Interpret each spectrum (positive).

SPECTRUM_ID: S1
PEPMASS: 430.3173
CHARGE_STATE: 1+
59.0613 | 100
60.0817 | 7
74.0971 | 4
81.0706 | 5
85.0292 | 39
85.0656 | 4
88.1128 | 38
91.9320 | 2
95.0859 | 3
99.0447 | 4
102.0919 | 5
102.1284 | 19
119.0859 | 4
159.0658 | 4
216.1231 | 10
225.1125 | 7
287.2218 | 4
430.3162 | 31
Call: Small ions: 102.1284 C6H16N+, 88.1128 C5H14N+, 85.0292 C4H5O2+, 60.0817 C3H10N+, 59.0613 C2H7N2+. Eluted at 114 s.

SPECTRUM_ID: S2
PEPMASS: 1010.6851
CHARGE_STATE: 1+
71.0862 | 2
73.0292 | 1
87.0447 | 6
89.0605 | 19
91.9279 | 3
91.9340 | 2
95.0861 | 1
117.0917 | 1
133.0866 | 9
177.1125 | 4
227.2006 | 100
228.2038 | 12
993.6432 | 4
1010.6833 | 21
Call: Ion C48H100NO20+, likely [M+NH4]+ of C48H96O20; structure open. (p = 0.89). Eluted at 162 s.
Candidates for C48H96O20 [M+NH4]+, with the chance of each: 19% CCCCCCCCCCCC(=O)OCCOCCOCCOCCOCCOCCOCCOCCOCCOCCOCCOCCOCCOCCOCCOCCOCCOCCO (in silico); 81% other
Assigned peaks: 87.0447 = C4H7O2+; 89.0605 = C4H9O2+; 133.0866 = C6H13O3+; 227.2006 = C14H27O2+; 1010.6833 = C48H100NO20+ precursor

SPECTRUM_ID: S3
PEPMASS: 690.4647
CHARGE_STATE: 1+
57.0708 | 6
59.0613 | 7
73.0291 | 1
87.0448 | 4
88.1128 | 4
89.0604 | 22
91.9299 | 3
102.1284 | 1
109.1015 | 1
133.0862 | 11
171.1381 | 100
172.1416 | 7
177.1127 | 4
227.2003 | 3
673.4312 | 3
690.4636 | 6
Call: Likely CCCCCCCC(=O)OCCOCCOCCOCCOCCOCCOCCOCCOCCOCCOCCOCCO (C32H64O14, [M+NH4]+). Class: Fatty Acyls. (p = 0.76). Eluted at 121 s.
Candidates for C32H64O14 [M+NH4]+, with the chance of each: 76% CCCCCCCC(=O)OCCOCCOCCOCCOCCOCCOCCOCCOCCOCCOCCOCCO; 24% other
Assigned peaks: 57.0708 = C4H9+ from *CCCC; 89.0604 = C4H9O2+ from *CCOCCO; 133.0862 = C6H13O3+ from *CCOCCOCCO; 171.1381 = C10H19O2+ from *CCOC(=O)CCCCCCC; 690.4636 = C32H68NO14+ precursor

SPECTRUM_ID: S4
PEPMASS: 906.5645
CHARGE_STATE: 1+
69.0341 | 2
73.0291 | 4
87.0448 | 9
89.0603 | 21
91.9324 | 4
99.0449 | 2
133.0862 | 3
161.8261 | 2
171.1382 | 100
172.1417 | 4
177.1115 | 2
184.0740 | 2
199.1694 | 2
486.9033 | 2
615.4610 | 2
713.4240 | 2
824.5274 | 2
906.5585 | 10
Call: Small ions: 89.0603 C4H9O2+, 87.0448 C4H7O2+. Eluted at 115 s.

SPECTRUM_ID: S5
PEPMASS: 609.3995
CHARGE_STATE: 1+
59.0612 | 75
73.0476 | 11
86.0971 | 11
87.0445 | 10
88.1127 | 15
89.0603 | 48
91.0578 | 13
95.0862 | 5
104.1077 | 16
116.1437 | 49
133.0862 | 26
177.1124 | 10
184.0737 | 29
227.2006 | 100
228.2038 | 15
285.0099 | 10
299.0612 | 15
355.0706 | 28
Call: Small ions: 116.1437 C7H18N+, 104.1077 C5H14NO+, 95.0862 C7H11+, 89.0603 C4H9O2+, 88.1127 C5H14N+, 87.0445 C4H7O2+, 86.0971 C5H12N+, 59.0612 C2H7N2+. Eluted at 146 s.

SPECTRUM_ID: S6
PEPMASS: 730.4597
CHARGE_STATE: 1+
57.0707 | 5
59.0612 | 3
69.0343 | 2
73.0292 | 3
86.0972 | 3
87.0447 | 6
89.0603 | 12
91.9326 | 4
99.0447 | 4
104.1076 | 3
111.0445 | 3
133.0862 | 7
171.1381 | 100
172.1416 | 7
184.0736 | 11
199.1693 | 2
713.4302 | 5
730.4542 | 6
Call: Ion C34H68NO15+, likely [M+NH4]+ of C34H64O15; structure open. (p = 0.89). Eluted at 120 s.
Candidates for C34H64O15 [M+NH4]+, with the chance of each: 46% CCCCCCCC(=O)OCCOCCOCCOCCOCCOCCOCCOCCOCCOCCOC(=O)CCCCC(=O)O; 8% CCCCC(CC)C(=O)OCCOCCOCCOCCOCCOCCOCCOCCOCCOCCOC(=O)CCCCC(=O)O; 46% other
Assigned peaks: 57.0707 = C4H9+; 87.0447 = C4H7O2+; 89.0603 = C4H9O2+; 99.0447 = C5H7O2+; 133.0862 = C6H13O3+; 171.1381 = C10H19O2+; 184.0736 = C9H12O4+•; 730.4542 = C34H68NO15+ precursor

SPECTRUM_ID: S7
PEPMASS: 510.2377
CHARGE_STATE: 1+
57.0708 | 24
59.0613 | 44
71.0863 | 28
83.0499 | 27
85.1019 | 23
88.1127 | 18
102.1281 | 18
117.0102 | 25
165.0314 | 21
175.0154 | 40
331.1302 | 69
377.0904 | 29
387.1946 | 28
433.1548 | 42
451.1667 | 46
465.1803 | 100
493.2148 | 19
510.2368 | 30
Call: Ion C22H42NO8P2+, likely [M+NH4]+ of C22H38O8P2; structure open. This scan alone may not settle the call. (p = 0.77). Eluted at 132 s.
Assigned peaks: 57.0708 = C4H9+; 71.0863 = C5H11+; 83.0499 = C5H7O+; 85.1019 = C6H13+; 165.0314 = C5H10O4P+; 175.0154 = C6H8O4P+; 433.1548 = C19H31O7P2+; 451.1667 = C19H33O8P2+; 465.1803 = C20H35O8P2+; 493.2148 = C22H39O8P2+; 510.2368 = C22H42NO8P2+ precursor

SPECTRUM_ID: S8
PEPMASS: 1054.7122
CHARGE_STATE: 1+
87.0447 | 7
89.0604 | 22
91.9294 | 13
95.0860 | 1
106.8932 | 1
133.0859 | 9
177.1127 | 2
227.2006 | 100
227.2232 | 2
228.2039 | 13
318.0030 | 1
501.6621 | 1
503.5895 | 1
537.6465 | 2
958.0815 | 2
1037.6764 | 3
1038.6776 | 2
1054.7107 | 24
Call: Small ions: 89.0604 C4H9O2+, 87.0447 C4H7O2+. Eluted at 160 s.

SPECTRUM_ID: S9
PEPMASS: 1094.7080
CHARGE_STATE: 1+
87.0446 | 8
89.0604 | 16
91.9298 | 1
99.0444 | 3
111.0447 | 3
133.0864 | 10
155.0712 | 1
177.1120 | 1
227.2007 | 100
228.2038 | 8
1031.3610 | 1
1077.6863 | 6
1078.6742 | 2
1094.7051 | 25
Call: Small ions: 89.0604 C4H9O2+, 87.0446 C4H7O2+. Eluted at 157 s.

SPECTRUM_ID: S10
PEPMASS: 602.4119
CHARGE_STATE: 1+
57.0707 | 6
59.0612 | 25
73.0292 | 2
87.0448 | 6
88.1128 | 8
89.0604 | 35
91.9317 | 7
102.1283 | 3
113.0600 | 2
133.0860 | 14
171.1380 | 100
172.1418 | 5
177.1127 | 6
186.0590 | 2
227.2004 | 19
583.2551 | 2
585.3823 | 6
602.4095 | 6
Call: Small ions: 89.0604 C4H9O2+, 88.1128 C5H14N+, 87.0448 C4H7O2+, 59.0612 C2H7N2+, 57.0707 C4H9+. Tentative formulas, best first: C29H56N5O8+, score 0.33. Eluted at 125 s.

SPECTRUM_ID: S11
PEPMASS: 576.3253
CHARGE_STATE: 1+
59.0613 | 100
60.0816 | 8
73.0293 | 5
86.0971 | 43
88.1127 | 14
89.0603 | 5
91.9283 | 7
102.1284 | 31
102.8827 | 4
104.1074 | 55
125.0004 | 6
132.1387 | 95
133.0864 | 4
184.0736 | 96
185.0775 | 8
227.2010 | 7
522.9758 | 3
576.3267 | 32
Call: Small ions: 132.1387 C7H18NO+, 104.1074 C5H14NO+, 102.1284 C6H16N+, 89.0603 C4H9O2+, 88.1127 C5H14N+, 86.0971 C5H12N+, 73.0293 C3H5O2+, 60.0816 C3H10N+, 59.0613 C2H7N2+. Eluted at 137 s.

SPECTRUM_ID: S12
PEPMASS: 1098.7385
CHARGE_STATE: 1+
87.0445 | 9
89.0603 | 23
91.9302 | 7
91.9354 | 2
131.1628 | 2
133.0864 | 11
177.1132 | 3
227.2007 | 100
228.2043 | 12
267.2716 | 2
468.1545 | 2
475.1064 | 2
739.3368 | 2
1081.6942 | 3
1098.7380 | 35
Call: Small ions: 89.0603 C4H9O2+, 87.0445 C4H7O2+. Eluted at 160 s.

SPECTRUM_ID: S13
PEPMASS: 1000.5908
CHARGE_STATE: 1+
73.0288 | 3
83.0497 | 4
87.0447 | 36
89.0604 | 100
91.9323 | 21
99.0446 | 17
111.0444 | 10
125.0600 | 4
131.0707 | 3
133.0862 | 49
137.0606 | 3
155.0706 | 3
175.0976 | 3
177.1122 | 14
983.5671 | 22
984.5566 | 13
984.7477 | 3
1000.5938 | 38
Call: Precursor loses NH3 to 983.5671. Small ions: 89.0604 C4H9O2+, 87.0447 C4H7O2+. Eluted at 95 s.

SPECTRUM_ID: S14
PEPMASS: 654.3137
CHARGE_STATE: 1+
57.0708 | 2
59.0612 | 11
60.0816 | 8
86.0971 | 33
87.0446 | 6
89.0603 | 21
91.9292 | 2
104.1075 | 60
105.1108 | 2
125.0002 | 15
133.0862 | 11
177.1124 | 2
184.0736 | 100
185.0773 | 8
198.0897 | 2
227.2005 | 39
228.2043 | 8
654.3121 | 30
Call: Small ions: 104.1075 C5H14NO+, 89.0603 C4H9O2+, 87.0446 C4H7O2+, 86.0971 C5H12N+, 60.0816 C3H10N+, 59.0612 C2H7N2+. Eluted at 152 s.

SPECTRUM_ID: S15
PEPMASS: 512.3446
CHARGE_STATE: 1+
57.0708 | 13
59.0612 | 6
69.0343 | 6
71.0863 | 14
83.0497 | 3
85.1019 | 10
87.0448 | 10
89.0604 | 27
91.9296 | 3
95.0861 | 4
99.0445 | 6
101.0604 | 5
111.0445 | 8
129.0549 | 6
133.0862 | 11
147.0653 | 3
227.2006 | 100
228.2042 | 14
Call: Ion formula probably C25H46N5O6+. The call may need more than this one scan. (p = 0.64). Eluted at 160 s.
Assigned peaks: 57.0708 = C4H9+; 59.0612 = C2H7N2+; 69.0343 = C4H5O+; 71.0863 = C5H11+; 85.1019 = C6H13+; 87.0448 = C4H7O2+; 95.0861 = C7H11+; 99.0445 = C5H7O2+; 101.0604 = C5H9O2+; 111.0445 = C6H7O2+; 129.0549 = C6H9O3+; 227.2006 = C14H27O2+

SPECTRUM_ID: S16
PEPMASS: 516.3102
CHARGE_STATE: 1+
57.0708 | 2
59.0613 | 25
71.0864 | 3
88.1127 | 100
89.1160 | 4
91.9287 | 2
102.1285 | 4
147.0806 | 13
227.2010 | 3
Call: Small ions: 88.1127 C5H14N+, 59.0613 C2H7N2+. Tentative formulas, best first: C25H46N3O6S+, score 0.13. Eluted at 160 s.

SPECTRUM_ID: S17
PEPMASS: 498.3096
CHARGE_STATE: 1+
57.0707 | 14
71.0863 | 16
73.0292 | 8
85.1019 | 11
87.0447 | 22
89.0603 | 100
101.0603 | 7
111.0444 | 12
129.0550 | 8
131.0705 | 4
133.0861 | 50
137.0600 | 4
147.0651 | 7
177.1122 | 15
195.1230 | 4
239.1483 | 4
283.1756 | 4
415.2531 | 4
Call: Small ions: 89.0603 C4H9O2+, 87.0447 C4H7O2+, 85.1019 C6H13+, 73.0292 C3H5O2+, 71.0863 C5H11+, 57.0707 C4H9+. Tentative formulas, best first: C23H48NO8S+, score 0.15. Eluted at 93 s.

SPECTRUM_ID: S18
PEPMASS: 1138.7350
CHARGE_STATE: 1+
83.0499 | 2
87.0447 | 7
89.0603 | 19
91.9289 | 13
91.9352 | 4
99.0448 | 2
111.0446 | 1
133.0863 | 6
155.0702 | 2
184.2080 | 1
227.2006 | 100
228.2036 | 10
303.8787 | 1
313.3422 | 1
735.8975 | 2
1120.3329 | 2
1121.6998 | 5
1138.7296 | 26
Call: Small ions: 89.0603 C4H9O2+, 87.0447 C4H7O2+. Eluted at 155 s.

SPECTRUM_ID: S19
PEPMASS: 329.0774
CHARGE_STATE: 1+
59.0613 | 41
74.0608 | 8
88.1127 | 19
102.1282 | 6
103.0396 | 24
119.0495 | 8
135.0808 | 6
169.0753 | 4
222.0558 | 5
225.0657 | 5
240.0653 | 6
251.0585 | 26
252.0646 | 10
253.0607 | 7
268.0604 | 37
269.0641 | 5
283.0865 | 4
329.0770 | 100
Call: Ion formula probably C16H13N2O6+. (p = 0.52). Eluted at 108 s.
Candidates, with the chance of each: 23% COC(=O)c1c(C)nc2c(c1-c1ccccc1[N+](=O)[O-])C(=O)OC2 as [M+H]+; 18% COC(=O)c1c(C)nc(CO)c(C(=O)O)c1-c1ccccc1[N+](=O)[O-] as [M+H-H2O]+; 3% COC(=O)c1c(C)nc2c(c1-c1cccc([N+](=O)[O-])c1)C(=O)OC2 as [M+H]+; 56% other
Assigned peaks: 103.0396 = C4H7O3+; 119.0495 = C8H7O+; 222.0558 = C14H8NO2+; 225.0657 = C13H9N2O2+; 240.0653 = C14H10NO3+; 251.0585 = C15H9NO3+•; 268.0604 = C15H10NO4+; 329.0770 = C16H13N2O6+ precursor

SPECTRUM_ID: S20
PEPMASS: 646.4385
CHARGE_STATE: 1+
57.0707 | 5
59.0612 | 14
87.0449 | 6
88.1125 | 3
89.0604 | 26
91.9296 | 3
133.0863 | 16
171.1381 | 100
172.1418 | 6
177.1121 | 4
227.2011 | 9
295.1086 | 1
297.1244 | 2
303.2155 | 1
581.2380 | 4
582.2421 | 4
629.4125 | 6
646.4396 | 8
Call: Likely CCCCCCCC(=O)OCCOCCOCCOCCOCCOCCOCCOCCOCCOCCOCCO (C30H60O13, [M+NH4]+). (p = 0.71). Eluted at 123 s.
Candidates for C30H60O13 [M+NH4]+, with the chance of each: 71% CCCCCCCC(=O)OCCOCCOCCOCCOCCOCCOCCOCCOCCOCCOCCO; 7% CCCCC(CC)C(=O)OCCOCCOCCOCCOCCOCCOCCOCCOCCOCCOCCO; 22% other
Assigned peaks: 57.0707 = C4H9+ from *CCCC; 87.0449 = C4H7O2+; 89.0604 = C4H9O2+ from *CCOCCO; 133.0863 = C6H13O3+ from *CCOCCOCCO; 171.1381 = C10H19O2+ from *CCOC(=O)CCCCCCC; 177.1121 = C8H17O4+ from *CCOCCOCCOCCO; 227.2011 = C14H27O2+; 629.4125 = C30H61O13+; 646.4396 = C30H64NO13+ precursor

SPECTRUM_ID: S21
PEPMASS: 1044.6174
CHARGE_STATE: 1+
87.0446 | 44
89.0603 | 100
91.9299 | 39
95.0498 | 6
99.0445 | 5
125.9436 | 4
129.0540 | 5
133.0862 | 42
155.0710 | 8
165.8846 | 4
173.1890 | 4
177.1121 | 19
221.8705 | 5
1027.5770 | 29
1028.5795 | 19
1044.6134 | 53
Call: Small ions: 89.0603 C4H9O2+, 87.0446 C4H7O2+. Eluted at 95 s.

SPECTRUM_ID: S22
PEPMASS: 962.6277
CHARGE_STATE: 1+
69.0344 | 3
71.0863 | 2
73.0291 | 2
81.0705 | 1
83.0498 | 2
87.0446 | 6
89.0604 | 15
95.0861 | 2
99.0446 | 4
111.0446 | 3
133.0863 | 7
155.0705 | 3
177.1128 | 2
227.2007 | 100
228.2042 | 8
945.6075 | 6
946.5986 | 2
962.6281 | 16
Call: Small ions: 89.0604 C4H9O2+, 87.0446 C4H7O2+. Eluted at 161 s.

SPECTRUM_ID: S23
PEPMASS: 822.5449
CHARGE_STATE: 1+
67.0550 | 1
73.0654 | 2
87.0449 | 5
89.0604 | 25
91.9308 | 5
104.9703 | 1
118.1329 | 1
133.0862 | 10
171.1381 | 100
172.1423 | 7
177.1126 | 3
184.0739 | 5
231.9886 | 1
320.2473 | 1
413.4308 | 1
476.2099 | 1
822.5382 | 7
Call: Likely CCCCCCCC(=O)OCCOCCOCCOCCOCCOCCOCCOCCOCCOCCOCCOCCOCCOCCOCCO (C38H76O17, [M+NH4]+). (p = 0.72). Eluted at 119 s.
Candidates for C38H76O17 [M+NH4]+, with the chance of each: 72% CCCCCCCC(=O)OCCOCCOCCOCCOCCOCCOCCOCCOCCOCCOCCOCCOCCOCCOCCO; 4% CCCCC(CC)C(=O)OCCOCCOCCOCCOCCOCCOCCOCCOCCOCCOCCOCCOCCOCCOCCO; 24% other
Assigned peaks: 87.0449 = C4H7O2+; 89.0604 = C4H9O2+ from *CCOCCO; 133.0862 = C6H13O3+ from *CCOCCOCCO; 171.1381 = C10H19O2+ from *CCOC(=O)CCCCCCC; 822.5382 = C38H80NO17+ precursor

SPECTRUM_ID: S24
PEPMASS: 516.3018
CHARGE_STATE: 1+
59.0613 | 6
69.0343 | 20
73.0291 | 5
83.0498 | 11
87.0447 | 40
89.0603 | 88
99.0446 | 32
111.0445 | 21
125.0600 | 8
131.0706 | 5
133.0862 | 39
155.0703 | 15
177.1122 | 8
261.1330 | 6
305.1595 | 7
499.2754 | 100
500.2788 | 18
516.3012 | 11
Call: Ion formula probably C22H46NO12+. (p = 0.69). Eluted at 98 s.
Candidates for C22H42O12 [M+NH4]+, with the chance of each: 28% OCCOCCOCCOCCOC1COC2C(OCCOCCOCCOCCO)COC12; 6% O=C(CCCCC(=O)OCCOCCOCCOCCO)OCCOCCOCCOCCO; 3% OCCOCCOCCOCCOCCOC1COC2C(OCCOCCOCCO)COC12 (in silico); 63% other
Assigned peaks: 69.0343 = C4H5O+; 73.0291 = C3H5O2+; 83.0498 = C5H7O+; 87.0447 = C4H7O2+; 89.0603 = C4H9O2+; 99.0446 = C5H7O2+; 111.0445 = C6H7O2+; 125.0600 = C7H9O2+; 131.0706 = C6H11O3+; 133.0862 = C6H13O3+; 155.0703 = C8H11O3+; 177.1122 = C8H17O4+; 261.1330 = C12H21O6+; 499.2754 = C22H43O12+; 516.3012 = C22H46NO12+ precursor

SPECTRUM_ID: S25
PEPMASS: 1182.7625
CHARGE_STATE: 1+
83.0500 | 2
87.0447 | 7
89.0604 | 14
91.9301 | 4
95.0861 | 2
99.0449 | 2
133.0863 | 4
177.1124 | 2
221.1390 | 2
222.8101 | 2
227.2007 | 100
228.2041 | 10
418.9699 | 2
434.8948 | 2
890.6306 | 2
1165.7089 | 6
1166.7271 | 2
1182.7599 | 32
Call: Small ions: 89.0604 C4H9O2+, 87.0447 C4H7O2+. Eluted at 155 s.

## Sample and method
Source: Homo sapiens
Mass spectrometer: Q-Exactive
Preparation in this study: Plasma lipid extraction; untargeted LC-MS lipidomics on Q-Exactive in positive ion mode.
Material: plasma
Method: positive mode LC-MS, Q-Exactive
Clinical group: early-stage lung cancer
Project: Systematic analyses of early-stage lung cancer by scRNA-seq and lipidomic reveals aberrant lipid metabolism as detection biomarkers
